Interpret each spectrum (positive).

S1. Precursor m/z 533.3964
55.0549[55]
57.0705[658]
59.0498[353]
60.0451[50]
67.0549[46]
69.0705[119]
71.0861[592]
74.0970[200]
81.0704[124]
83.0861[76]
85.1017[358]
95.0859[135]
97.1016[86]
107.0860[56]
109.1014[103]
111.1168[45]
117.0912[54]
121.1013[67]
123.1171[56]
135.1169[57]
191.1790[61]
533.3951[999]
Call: Small ions: 117.0912 C6H13O2+, 111.1168 C8H15+, 109.1014 C8H13+, 107.0860 C8H11+, 97.1016 C7H13+, 95.0859 C7H11+, 85.1017 C6H13+, 81.0704 C6H9+. tR 12.0 min.

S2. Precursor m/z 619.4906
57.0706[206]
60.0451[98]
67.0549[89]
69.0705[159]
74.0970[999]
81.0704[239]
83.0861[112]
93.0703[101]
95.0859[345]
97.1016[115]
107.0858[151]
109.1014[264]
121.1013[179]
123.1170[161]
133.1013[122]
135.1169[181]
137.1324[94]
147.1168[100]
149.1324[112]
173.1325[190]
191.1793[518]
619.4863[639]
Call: Small ions: 137.1324 C10H17+, 109.1014 C8H13+, 107.0858 C8H11+, 97.1016 C7H13+, 95.0859 C7H11+, 93.0703 C7H9+, 83.0861 C6H11+, 81.0704 C6H9+. tR 12.0 min.

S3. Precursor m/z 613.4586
74.0970[44]
81.0704[25] [C6H9+]
95.0859[36] [C7H11+]
107.0858[22] [C8H11+]
109.1014[27] [C8H13+]
121.1012[23]
131.0855[34]
133.1011[26]
147.1168[19]
149.0959[33] [C10H13O+]
159.1168[25]
173.1324[207]
174.1359[31]
185.1325[26]
199.1481[27] [C15H19+]
255.2111[67] [C19H27+]
256.2063[47]
273.2211[26] [C19H29O+]
314.2473[50]
411.3615[22] [C29H47O+]
595.4488[27] [C40H60NaO2+ (loss of H2O)]
613.4583[999] [C40H62NaO3+ (precursor)]
Call: C40H62NaO3+; most likely C40H62O3 as [M+Na]+. No structure assigned. This ion alone may not settle the call. tR 12.0 min.

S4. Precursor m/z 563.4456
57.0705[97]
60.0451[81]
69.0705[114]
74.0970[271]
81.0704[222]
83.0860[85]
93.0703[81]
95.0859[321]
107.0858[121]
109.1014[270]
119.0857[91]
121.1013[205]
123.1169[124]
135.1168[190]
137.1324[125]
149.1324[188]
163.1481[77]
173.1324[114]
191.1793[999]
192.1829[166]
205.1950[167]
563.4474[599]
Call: Small ions: 163.1481 C12H19+, 137.1324 C10H17+, 119.0857 C9H11+, 109.1014 C8H13+, 107.0858 C8H11+, 95.0859 C7H11+, 93.0703 C7H9+, 83.0860 C6H11+, 81.0704 C6H9+. tR 11.9 min.

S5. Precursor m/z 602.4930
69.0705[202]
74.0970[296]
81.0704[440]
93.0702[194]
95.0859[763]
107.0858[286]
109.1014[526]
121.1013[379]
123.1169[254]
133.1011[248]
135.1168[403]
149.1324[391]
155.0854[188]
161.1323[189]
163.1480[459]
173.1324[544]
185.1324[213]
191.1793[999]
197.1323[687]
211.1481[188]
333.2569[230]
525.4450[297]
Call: Formula candidates: C41H64NO2+, score 0.81. If C41H64NO2+: peaks explained: 525.4450 C39H57+, 211.1481 C16H19+, 197.1323 C15H17+, 191.1793 C14H23+, 163.1480 C12H19+, 155.0854 C12H11+, 109.1014 C8H13+, 107.0858 C8H11+, 95.0859 C7H11+, 93.0702 C7H9+, 81.0704 C6H9+, 69.0705 C5H9+. tR 12.1 min.

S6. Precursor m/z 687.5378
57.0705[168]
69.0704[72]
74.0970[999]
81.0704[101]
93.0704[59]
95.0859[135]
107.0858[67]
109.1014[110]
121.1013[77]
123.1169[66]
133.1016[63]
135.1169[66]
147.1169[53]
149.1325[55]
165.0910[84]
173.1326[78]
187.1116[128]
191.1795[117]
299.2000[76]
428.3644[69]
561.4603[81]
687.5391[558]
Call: Best ion formula, uncertain: C37H76NaO9+. This ion alone may not settle the call. tR 12.0 min.

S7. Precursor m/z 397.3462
57.0705[56] [C4H9+]
67.0549[33] [C5H7+]
69.0705[47] [C5H9+]
71.0861[54] [C5H11+]
79.0548[38] [C6H7+]
81.0704[544] [C6H9+]
82.0737[39]
83.0861[45] [C6H11+]
93.0703[47] [C7H9+]
95.0860[110] [C7H11+]
97.1016[52] [C7H13+]
107.0494[101] [C7H7O+]
107.0858[54] [C8H11+]
109.1015[56] [C8H13+]
121.1014[32]
123.1171[31]
135.1168[50]
145.1009[30]
157.1013[74]
159.1170[28]
163.1480[32] [C12H19+]
397.3461[999] [C28H45O+ (precursor)]
Call: C28H45O+; most likely C28H44O as [M+H]+. No structure assigned. Likely class: Steroids and steroid derivatives. tR 12.0 min.
Structure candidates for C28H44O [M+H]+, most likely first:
campesta-3,5-dien-7-one, CC(C)C(C)CCC(C)C1CCC2C3C(=O)C=C4C=CCCC4(C)C3CCC12C, p=10%
none of these, p=90%

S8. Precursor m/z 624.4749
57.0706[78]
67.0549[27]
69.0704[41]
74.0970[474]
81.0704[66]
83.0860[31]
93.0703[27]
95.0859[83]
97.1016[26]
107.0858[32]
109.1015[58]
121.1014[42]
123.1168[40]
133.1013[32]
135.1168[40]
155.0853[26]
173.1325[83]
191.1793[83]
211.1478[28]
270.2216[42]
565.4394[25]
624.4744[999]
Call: Small ions: 155.0853 C12H11+, 109.1015 C8H13+, 107.0858 C8H11+, 97.1016 C7H13+, 95.0859 C7H11+, 93.0703 C7H9+, 83.0860 C6H11+, 81.0704 C6H9+, 69.0704 C5H9+. tR 12.1 min.

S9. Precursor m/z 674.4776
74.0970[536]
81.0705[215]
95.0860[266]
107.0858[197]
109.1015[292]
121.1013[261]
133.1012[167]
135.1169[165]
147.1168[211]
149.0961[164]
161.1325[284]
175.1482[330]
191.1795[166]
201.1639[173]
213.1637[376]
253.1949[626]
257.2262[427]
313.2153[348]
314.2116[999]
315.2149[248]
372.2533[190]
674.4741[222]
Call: Small ions: 149.0961 C10H13O+, 109.1015 C8H13+, 107.0858 C8H11+, 95.0860 C7H11+. tR 12.1 min.

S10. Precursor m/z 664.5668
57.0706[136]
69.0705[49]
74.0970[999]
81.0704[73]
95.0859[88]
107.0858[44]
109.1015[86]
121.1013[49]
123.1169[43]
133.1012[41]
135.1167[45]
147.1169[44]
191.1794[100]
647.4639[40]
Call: Small ions: 109.1015 C8H13+, 95.0859 C7H11+, 81.0704 C6H9+. tR 12.1 min.

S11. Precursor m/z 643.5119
57.0706[103] [C4H9+]
69.0705[72] [C5H9+]
74.0970[686]
81.0704[102] [C6H9+]
95.0859[122] [C7H11+]
107.0858[70] [C8H11+]
109.1015[121] [C8H13+]
119.0856[56] [C9H11+]
121.1013[71]
123.1169[69]
133.1012[87]
135.1167[76]
147.1168[84]
149.1325[58]
159.1168[61]
161.1325[75]
173.1324[124]
175.1480[71] [C13H19+]
191.1793[146] [C14H23+]
257.2261[85] [C19H29+]
343.2227[73]
643.5154[999] [C35H72NaO8+ (precursor)]
Call: C35H72NaO8+; most likely C35H72O8 as [M+Na]+. No structure assigned. This ion alone may not settle the call. tR 12.0 min.

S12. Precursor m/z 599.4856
57.0706[58] [C4H9+]
69.0705[47] [C5H9+]
74.0970[247]
81.0704[71] [C6H9+]
89.0602[43]
93.0704[41] [C7H9+]
95.0860[109] [C7H11+]
107.0858[52] [C8H11+]
109.1014[88] [C8H13+]
119.0857[42] [C9H11+]
121.1013[60]
123.1170[40]
133.1012[60]
135.1169[53]
147.1168[40]
149.1325[57]
159.1171[43]
173.1325[105]
191.1794[120] [C14H23+]
274.2163[59]
275.2198[49]
599.4891[999] [C33H68NaO7+ (precursor)]
Call: C33H68NaO7+; most likely C33H68O7 as [M+Na]+. No structure assigned. Likely class: Organooxygen compounds. This ion alone may not settle the call. tR 12.0 min.

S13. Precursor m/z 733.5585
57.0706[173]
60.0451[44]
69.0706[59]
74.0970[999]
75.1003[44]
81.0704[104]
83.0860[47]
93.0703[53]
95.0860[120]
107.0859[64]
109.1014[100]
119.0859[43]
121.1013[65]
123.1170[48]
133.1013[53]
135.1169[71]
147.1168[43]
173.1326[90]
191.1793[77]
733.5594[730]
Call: Small ions: 109.1014 C8H13+, 107.0859 C8H11+, 95.0860 C7H11+, 93.0703 C7H9+. tR 12.0 min.

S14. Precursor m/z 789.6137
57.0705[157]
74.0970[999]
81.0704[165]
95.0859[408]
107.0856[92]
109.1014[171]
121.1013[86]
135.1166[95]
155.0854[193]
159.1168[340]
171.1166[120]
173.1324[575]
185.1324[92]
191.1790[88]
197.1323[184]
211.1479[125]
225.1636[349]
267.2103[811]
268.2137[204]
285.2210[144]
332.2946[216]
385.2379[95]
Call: Small ions: 155.0854 C12H11+, 109.1014 C8H13+, 107.0856 C8H11+, 95.0859 C7H11+, 81.0704 C6H9+, 74.0970 C4H12N+. tR 12.0 min.

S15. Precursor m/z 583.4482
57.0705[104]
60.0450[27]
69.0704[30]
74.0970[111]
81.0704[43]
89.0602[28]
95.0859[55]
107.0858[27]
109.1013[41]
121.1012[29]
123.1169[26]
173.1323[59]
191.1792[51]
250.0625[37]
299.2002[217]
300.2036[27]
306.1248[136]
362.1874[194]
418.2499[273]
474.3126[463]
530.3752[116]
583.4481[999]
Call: Best ion formula, uncertain: C39H60NaO2+. This ion alone may not settle the call. tR 12.1 min.

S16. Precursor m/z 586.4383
57.0706[264] [C4H9+]
74.0970[54] [C4H12N+]
226.0989[67]
250.0625[136] [C12H13NO3P+]
282.1618[56]
306.1250[414] [C16H21NO3P+]
307.1283[78]
362.1874[544] [C20H29NO3P+]
363.1910[130]
418.2501[638] [C24H37NO3P+]
419.2534[181]
474.3127[999] [C28H45NO3P+]
475.3161[355]
476.3194[51]
530.3754[214] [C32H53NO3P+ (loss of C4H8)]
531.3787[86]
Call: C36H61NO3P+; most likely C36H60NO3P as [M+H]+. No structure assigned. Likely class: Benzene and substituted derivatives. tR 12.1 min.
Structure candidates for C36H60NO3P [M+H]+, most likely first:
CCCCN(CCCC)P(=O)(Oc1ccc(C(C)(C)C)cc1C(C)(C)C)Oc1ccc(C(C)(C)C)cc1C(C)(C)C (in silico), p=11%
CC(C)(C)c1cc(C(C)(C)C)c(OP(N)(=O)Oc2c(C(C)(C)C)cc(C(C)(C)C)cc2C(C)(C)C)c(C(C)(C)C)c1 (in silico), p=3%
none of these, p=86%

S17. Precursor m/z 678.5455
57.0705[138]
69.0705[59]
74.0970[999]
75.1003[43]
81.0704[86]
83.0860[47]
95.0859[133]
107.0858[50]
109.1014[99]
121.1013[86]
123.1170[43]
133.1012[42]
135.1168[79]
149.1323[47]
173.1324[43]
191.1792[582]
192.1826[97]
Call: Formula candidates: C44H72NO4+, score 0.75. If C44H72NO4+: fragment formulas: 191.1792 C14H23+, 109.1014 C8H13+, 107.0858 C8H11+, 95.0859 C7H11+, 83.0860 C6H11+, 81.0704 C6H9+, 74.0970 C4H12N+, 69.0705 C5H9+, 57.0705 C4H9+. tR 12.0 min.

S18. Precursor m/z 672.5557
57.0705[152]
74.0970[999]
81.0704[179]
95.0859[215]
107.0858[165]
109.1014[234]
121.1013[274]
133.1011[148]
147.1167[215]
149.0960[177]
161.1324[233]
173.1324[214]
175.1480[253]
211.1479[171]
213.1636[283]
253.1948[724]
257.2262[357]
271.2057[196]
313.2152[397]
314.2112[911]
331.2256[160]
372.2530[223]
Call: Small ions: 149.0960 C10H13O+, 109.1014 C8H13+, 107.0858 C8H11+, 95.0859 C7H11+, 81.0704 C6H9+. tR 12.0 min.

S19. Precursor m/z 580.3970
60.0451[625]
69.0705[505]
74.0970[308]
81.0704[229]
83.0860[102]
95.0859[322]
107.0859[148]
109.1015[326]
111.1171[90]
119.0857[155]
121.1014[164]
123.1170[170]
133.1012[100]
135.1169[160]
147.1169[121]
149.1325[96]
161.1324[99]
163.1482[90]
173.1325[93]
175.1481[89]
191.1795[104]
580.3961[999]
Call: Small ions: 163.1482 C12H19+, 119.0857 C9H11+, 111.1171 C8H15+, 109.1015 C8H13+, 107.0859 C8H11+, 95.0859 C7H11+, 83.0860 C6H11+, 81.0704 C6H9+. tR 12.1 min.

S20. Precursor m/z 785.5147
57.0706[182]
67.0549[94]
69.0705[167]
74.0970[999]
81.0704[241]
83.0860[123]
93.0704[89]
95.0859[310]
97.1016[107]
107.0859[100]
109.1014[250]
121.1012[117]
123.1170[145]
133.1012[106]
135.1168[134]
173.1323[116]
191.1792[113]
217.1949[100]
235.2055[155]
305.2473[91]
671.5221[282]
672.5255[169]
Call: Small ions: 109.1014 C8H13+, 107.0859 C8H11+, 97.1016 C7H13+, 95.0859 C7H11+, 93.0704 C7H9+, 83.0860 C6H11+. tR 11.9 min.

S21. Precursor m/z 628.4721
74.0970[304] [C4H12N+]
95.0859[125] [C7H11+]
107.0858[111] [C8H11+]
109.1014[147] [C8H13+]
121.1013[153]
123.1170[116]
131.0856[166]
133.1012[103]
145.1011[104]
159.1167[114]
173.1324[999]
174.1360[155]
185.1324[135]
191.1792[92] [C14H23+]
199.1480[112] [C15H19+]
213.1637[98] [C16H21+]
269.2261[378] [C20H29+]
270.2217[619] [C19H28N+]
271.2246[133]
287.2351[128]
328.2635[226] [C22H34NO+]
628.4686[166] [C42H62NO3+ (precursor)]
Call: Best ion formula, uncertain: C42H62NO3+. This ion alone may not settle the call. tR 12.1 min.

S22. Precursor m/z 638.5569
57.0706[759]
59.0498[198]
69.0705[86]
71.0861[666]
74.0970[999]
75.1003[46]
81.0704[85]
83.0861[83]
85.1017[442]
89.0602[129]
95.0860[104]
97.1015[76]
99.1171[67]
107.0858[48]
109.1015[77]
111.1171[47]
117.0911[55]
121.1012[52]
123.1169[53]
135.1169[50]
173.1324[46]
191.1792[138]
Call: Small ions: 117.0911 C6H13O2+, 109.1015 C8H13+, 99.1171 C7H15+, 97.1015 C7H13+, 95.0860 C7H11+, 89.0602 C4H9O2+, 85.1017 C6H13+, 83.0861 C6H11+, 81.0704 C6H9+. tR 11.9 min.

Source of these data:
Source given for the study: environmental samples
Mass spectrometer: Q Exactive HF
Preparation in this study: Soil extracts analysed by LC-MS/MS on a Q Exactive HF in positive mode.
Setting: forest
Method: positive mode LC-MS/MS, Q Exactive HF
Material: forest soil
Title: Tuebingen Forest Soil Meta-Metabolome
Keywords: Soil, Meta-Metabolome
